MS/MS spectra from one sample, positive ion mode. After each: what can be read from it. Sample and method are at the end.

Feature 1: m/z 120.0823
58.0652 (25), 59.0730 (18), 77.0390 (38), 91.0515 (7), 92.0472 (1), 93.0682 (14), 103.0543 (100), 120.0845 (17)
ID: By mass alone: 103.0543 C8H7+, 77.0390 C6H5+, 58.0652 C3H8N+. Retention 11.7 min.

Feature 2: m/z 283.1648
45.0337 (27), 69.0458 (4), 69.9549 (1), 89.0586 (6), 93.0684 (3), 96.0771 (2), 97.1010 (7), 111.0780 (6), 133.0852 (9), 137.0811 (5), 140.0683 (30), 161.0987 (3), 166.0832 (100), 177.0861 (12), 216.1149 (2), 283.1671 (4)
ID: Tentative composition C14H23N2O4+. The call may need more than this one scan. Some main peaks are unassigned, so the spectrum may be mixed. Retention 12.3 min.

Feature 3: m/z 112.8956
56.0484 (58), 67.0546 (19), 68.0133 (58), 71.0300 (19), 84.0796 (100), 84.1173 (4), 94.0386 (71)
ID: No annotation. Retention 11.7 min.

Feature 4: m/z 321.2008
60.0806 (10, C3H10N+), 85.0282 (32, C4H5O2+), 144.1000 (3), 145.0496 (11, C6H9O4+), 179.1232 (1), 204.1225 (100, C9H18NO4+)
ID: Tentative composition C14H29N2O6+. Confidence 0.67. Retention 12.2 min.

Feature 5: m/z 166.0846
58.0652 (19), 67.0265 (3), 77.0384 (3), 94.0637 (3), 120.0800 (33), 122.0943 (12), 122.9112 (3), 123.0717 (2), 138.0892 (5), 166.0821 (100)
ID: Losses from the precursor: CO to 138.0892, CO2 to 122.0943, CH2O2 to 120.0800. By mass alone: 58.0652 C3H8N+. Retention 12.1 min.

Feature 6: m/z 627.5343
57.0698 (7, C4H9+), 67.0546 (3, C5H7+), 71.0847 (4, C5H11+), 83.0844 (1), 85.0999 (5, C6H13+), 89.0597 (1), 91.0554 (4, C7H7+), 93.0703 (2, C7H9+), 95.0861 (3, C7H11+), 97.1019 (3, C7H13+), 99.1125 (2), 109.1008 (8, C8H13+), 111.0784 (2), 111.1165 (2, C8H15+), 119.0830 (5), 121.1010 (2, C9H13+), 123.0809 (1), 123.1136 (2), 125.0953 (2), 131.0868 (2, C10H11+), 133.1006 (5, C10H13+), 147.1160 (2, C11H15+), 149.1300 (2), 151.1460 (2), 171.1163 (5, C13H15+), 186.1310 (1), 189.1609 (1), 201.1626 (2), 203.1779 (7, C15H23+), 229.1948 (2), 267.2680 (3, C18H35O+), 269.2231 (2), 287.2322 (2), 341.3036 (43, C21H41O3+), 342.3070 (2), 627.5336 (100, precursor)
ID: Tentative composition C41H71O4+. Retention 12.3 min.

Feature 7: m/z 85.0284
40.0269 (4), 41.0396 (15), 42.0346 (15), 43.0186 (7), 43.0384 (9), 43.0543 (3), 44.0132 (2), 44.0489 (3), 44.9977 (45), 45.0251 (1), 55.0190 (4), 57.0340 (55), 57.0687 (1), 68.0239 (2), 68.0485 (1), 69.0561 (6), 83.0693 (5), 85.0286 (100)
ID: Losses from the precursor: CO to 57.0340, C2H2O to 43.0186, CO2 to 41.0396. By mass alone: 57.0340 C3H5O+, 55.0190 C3H3O+, 43.0186 C2H3O+, 41.0396 C3H5+. Retention 11.9 min.

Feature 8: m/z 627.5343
43.0543 (7, C3H7+), 55.0194 (3), 57.0706 (6, C4H9+), 69.0699 (4, C5H9+), 83.0857 (6, C6H11+), 85.1011 (4, C6H13+), 89.0600 (3), 91.0550 (8, C7H7+), 95.0842 (5, C7H11+), 97.0655 (2, C6H9O+), 97.0986 (5), 107.0840 (6, C8H11+), 109.0997 (4, C8H13+), 111.1166 (3, C8H15+), 129.0682 (2), 133.0989 (2), 134.1077 (3), 135.1141 (4), 137.0928 (2), 143.0832 (2), 161.0947 (2, C11H13O+), 162.1328 (2), 171.1156 (2, C13H15+), 175.1498 (2), 199.1453 (2), 201.1613 (2), 203.1756 (4), 209.1115 (2), 213.1644 (4, C16H21+), 269.2290 (2), 341.0854 (2), 341.3022 (46, C21H41O3+), 342.3135 (3), 395.3221 (2), 415.2486 (2), 627.5320 (100, precursor)
ID: Tentative composition C41H71O4+. The call may need more than this one scan. Confidence 0.51. Retention 11.6 min.

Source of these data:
Species: Homo sapiens
MS platform: 6545 Q-TOF LC/MS
Data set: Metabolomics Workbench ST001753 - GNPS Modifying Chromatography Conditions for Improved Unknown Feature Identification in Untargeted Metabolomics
